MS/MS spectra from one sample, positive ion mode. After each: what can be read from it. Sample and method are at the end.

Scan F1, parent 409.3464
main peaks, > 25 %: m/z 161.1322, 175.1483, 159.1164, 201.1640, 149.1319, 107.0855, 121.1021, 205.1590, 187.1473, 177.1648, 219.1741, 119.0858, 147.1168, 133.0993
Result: Composition C29H45O+; not identified further. A better scan would help confirm this. It comes off at 491 s.
Peaks:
  107.0855 C8H11+
  119.0858 C9H11+
  147.1168 C11H15+
  149.1319 C11H17+
  159.1164 C12H15+
  161.1322 C12H17+
  175.1483 C13H19+
  187.1473 C14H19+
  201.1640 C15H21+
  205.1590 C14H21O+
  219.1741 C15H23O+

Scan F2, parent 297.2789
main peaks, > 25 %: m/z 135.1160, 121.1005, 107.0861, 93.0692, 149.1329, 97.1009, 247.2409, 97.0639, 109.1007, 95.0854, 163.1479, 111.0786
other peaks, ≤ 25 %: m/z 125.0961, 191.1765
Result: Likely formula C19H36O2 ([M+H]+, ion C19H37O2+). It comes off at 479 s.
Peaks:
  93.0692 C7H9+
  95.0854 C7H11+
  97.0639 C6H9O+
  97.1009 C7H13+
  107.0861 C8H11+
  109.1007 C8H13+
  121.1005 C9H13+
  125.0961 C8H13O+
  135.1160 C10H15+
  149.1329 C11H17+
  163.1479 C12H19+
  247.2409 C18H31+ (loss of CH6O2)

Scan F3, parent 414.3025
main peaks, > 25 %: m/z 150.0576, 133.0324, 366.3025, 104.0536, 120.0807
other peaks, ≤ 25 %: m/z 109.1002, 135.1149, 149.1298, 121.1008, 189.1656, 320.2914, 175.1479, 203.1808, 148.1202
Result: Likely the lipid FA 18:1 amide of methionine (C23H43NO3S, [M+H]+). A better scan would help confirm this. It comes off at 484 s.
Peaks:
  104.0536 C4H10NS+
  109.1002 C8H13+
  120.0807 C8H10N+
  121.1008 C9H13+
  133.0324 C5H9O2S+
  150.0576 C5H12NO2S+
  175.1479 C13H19+

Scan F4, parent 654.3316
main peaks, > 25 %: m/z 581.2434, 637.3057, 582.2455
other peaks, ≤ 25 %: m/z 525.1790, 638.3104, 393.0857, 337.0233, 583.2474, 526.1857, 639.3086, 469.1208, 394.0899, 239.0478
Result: Ion formula probably C33H54NO8P2+. The call may need more than this one scan. It comes off at 487 s.
Peaks:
  337.0233 C11H15O8P2+
  393.0857 C15H23O8P2+
  525.1790 C25H35O8P2+
  581.2434 C29H43O8P2+ (loss of C4H11N)
  637.3057 C33H51O8P2+ (loss of NH3)
Structure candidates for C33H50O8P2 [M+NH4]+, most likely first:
  CC(C)(C)c1ccc(OP2(=O)OCC3(CO2)COP(=O)(Oc2ccc(C(C)(C)C)cc2C(C)(C)C)OC3)c(C(C)(C)C)c1 (34%)
  other (66%)

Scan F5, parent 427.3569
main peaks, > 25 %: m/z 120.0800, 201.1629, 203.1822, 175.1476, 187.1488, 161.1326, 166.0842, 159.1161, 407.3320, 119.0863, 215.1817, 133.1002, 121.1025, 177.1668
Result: Low-mass fragments fit 161.1326 C12H17+, 159.1161 C12H15+, 133.1002 C10H13+, 120.0800 C8H10N+. It comes off at 500 s.

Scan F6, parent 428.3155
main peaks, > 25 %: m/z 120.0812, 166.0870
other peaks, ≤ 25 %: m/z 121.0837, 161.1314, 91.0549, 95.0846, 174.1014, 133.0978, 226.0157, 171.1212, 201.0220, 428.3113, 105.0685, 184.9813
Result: Likely formula C27H41NO3 ([M+H]+, ion C27H42NO3+). A better scan would help confirm this. It comes off at 479 s.
Peaks:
  91.0549 C7H7+
  95.0846 C7H11+
  120.0812 C8H10N+
  161.1314 C12H17+
  166.0870 C9H12NO2+
  428.3113 precursor

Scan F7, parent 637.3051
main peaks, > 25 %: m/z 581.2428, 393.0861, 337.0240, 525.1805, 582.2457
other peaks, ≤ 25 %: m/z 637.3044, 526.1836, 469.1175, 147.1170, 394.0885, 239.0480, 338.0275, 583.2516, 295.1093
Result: Ion formula probably C33H51O8P2+. It comes off at 487 s.
Peaks:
  147.1170 C11H15+
  393.0861 C15H23O8P2+
  469.1175 C21H27O8P2+
  525.1805 C25H35O8P2+
  581.2428 C29H43O8P2+ (loss of C4H8)
  637.3044 precursor
Structure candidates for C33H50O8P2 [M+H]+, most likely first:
  CC(C)(C)c1ccc(OP2(=O)OCC3(CO2)COP(=O)(Oc2ccc(C(C)(C)C)cc2C(C)(C)C)OC3)c(C(C)(C)C)c1 (47%)
  other (53%)

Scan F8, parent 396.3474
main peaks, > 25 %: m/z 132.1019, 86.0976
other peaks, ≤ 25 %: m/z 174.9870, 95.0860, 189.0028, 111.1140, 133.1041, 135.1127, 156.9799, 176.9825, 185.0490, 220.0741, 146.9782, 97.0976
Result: Likely the lipid FA 18:1 amide of leucine (C24H45NO3, [M+H]+). It comes off at 498 s.

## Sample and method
Organism: Mus musculus
Mass spectrometer: impact
Material: caecum tissue
Extract: methanol-water (1:1)
Health: healthy
Method: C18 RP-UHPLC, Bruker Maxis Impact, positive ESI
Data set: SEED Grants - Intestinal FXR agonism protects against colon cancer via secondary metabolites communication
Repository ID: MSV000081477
